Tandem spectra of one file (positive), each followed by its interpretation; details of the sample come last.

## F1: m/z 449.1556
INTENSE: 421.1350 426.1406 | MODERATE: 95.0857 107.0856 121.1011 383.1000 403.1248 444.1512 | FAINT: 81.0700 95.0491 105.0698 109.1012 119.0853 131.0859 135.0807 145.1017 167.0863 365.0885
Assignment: By mass alone: 135.0807 C9H11O+, 131.0859 C10H11+, 119.0853 C9H11+, 109.1012 C8H13+, 107.0856 C8H11+, 105.0698 C8H9+, 95.0857 C7H11+, 95.0491 C6H7O+, 81.0700 C6H9+. Formula: undetermined. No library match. Observed at 10.5 min.

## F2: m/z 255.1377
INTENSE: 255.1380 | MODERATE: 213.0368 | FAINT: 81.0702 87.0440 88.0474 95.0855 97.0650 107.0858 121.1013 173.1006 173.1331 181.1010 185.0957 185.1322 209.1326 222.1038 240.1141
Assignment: By mass alone: 173.1331 C13H17+, 95.0855 C7H11+. Formula: undetermined. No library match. Observed at 10.8 min.

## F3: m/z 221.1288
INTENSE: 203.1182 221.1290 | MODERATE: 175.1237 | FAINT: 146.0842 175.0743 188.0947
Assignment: Formula: undetermined. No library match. Observed at 3.0 min.

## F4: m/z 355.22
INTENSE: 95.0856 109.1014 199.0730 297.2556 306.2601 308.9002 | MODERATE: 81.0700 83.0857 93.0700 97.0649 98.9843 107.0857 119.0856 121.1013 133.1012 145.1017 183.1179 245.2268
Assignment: By mass alone: 119.0856 C9H11+, 109.1014 C8H13+, 107.0857 C8H11+, 97.0649 C6H9O+, 95.0856 C7H11+, 93.0700 C7H9+, 83.0857 C6H11+, 81.0700 C6H9+. Formula: undetermined. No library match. Observed at 10.4 min.

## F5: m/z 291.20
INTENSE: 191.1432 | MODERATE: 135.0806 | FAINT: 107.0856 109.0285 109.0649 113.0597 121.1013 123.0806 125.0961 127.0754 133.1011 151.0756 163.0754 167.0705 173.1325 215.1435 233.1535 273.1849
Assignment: Formula: undetermined. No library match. Observed at 9.9 min.

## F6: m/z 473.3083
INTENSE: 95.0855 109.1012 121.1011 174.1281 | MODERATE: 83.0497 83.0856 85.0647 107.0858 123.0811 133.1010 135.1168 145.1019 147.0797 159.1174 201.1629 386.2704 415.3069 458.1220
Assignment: By mass alone: 174.1281 C12H16N+, 135.1168 C10H15+, 109.1012 C8H13+, 107.0858 C8H11+, 95.0855 C7H11+, 85.0647 C5H9O+, 83.0856 C6H11+, 83.0497 C5H7O+. Formula: undetermined. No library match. Observed at 10.6 min.

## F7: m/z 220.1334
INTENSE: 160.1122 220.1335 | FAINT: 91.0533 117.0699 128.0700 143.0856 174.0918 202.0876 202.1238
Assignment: By mass alone: 160.1122 C11H14N+, 117.0699 C9H9+. Formula: undetermined. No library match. Observed at 3.7 min.

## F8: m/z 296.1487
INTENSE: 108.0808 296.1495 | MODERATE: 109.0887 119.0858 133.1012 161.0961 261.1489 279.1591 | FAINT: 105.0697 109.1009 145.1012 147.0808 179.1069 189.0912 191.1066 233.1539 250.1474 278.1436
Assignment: By mass alone: 119.0858 C9H11+, 109.1009 C8H13+, 108.0808 C7H10N+, 105.0697 C8H9+. Formula: undetermined. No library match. Observed at 6.8 min.

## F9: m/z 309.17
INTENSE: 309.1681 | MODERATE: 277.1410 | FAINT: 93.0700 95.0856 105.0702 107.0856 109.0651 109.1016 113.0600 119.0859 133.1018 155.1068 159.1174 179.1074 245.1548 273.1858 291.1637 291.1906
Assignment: By mass alone: 155.1068 C9H15O2+, 119.0859 C9H11+, 113.0600 C6H9O2+, 109.1016 C8H13+, 109.0651 C7H9O+, 107.0856 C8H11+, 105.0702 C8H9+, 95.0856 C7H11+, 93.0700 C7H9+. Formula: undetermined. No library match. Observed at 8.2 min.

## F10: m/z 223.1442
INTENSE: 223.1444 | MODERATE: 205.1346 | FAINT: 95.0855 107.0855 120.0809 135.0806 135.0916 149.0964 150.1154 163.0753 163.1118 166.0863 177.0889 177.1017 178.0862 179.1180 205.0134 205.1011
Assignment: By mass alone: 163.1118 C11H15O+, 149.0964 C10H13O+, 135.0916 C8H11N2+, 135.0806 C9H11O+, 120.0809 C8H10N+, 107.0855 C8H11+, 95.0855 C7H11+. Formula: undetermined. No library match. Observed at 2.5 min.

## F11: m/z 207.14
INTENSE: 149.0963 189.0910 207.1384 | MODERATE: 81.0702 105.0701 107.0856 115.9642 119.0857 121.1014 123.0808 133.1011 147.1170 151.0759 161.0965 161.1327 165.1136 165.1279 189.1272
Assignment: By mass alone: 165.1279 C11H17O+, 161.1327 C12H17+, 151.0759 C9H11O2+, 149.0963 C10H13O+, 147.1170 C11H15+, 123.0808 C8H11O+, 119.0857 C9H11+, 107.0856 C8H11+, 105.0701 C8H9+, 81.0702 C6H9+. Formula: undetermined. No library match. Observed at 9.5 min.

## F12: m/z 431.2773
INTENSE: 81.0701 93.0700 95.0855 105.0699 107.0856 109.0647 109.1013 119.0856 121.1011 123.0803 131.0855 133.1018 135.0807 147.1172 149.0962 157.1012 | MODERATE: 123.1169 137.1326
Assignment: By mass alone: 149.0962 C10H13O+, 147.1172 C11H15+, 137.1326 C10H17+, 135.0807 C9H11O+, 131.0855 C10H11+, 123.1169 C9H15+, 123.0803 C8H11O+, 119.0856 C9H11+, 109.1013 C8H13+, 109.0647 C7H9O+, 107.0856 C8H11+, 105.0699 C8H9+, 95.0855 C7H11+, 93.0700 C7H9+, 81.0701 C6H9+. Formula: undetermined. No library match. Observed at 9.9 min.

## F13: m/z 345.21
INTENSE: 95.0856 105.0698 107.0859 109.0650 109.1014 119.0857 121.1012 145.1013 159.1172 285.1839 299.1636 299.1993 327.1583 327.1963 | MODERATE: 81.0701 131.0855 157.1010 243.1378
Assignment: By mass alone: 131.0855 C10H11+, 119.0857 C9H11+, 109.1014 C8H13+, 109.0650 C7H9O+, 107.0859 C8H11+, 105.0698 C8H9+, 95.0856 C7H11+, 81.0701 C6H9+. Formula: undetermined. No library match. Observed at 9.5 min.

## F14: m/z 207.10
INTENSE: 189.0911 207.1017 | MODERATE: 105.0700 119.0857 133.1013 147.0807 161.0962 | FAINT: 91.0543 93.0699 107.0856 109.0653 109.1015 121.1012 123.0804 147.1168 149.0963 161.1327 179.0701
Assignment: By mass alone: 147.1168 C11H15+, 119.0857 C9H11+, 107.0856 C8H11+, 105.0700 C8H9+, 91.0543 C7H7+. Formula: undetermined. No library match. Observed at 8.5 min.

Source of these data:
Source given for the study: environmental samples
Instrument: Q Exactive
Run details: latitude and longitude as deposited: 34.85 N, 121.51 W; method: C18 reverse phase, positive ESI, Q Exactive; material: seawater dissolved organic matter; extract: PPL solid-phase extraction, methanol elution
Data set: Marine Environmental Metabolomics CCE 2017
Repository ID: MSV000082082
